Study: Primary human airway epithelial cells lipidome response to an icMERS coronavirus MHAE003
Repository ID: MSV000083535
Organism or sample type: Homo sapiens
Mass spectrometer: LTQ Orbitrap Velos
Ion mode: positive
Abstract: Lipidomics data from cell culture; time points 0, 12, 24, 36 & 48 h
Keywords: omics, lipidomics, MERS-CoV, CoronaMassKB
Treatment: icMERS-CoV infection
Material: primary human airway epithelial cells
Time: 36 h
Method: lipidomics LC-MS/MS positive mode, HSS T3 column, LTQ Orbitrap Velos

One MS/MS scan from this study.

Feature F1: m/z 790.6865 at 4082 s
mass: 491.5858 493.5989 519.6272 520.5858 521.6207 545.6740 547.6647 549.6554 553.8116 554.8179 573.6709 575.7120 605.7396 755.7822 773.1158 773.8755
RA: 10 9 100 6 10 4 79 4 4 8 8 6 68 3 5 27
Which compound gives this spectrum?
Best ion formula, uncertain: C49H92NO6+. This scan alone may not settle the call.
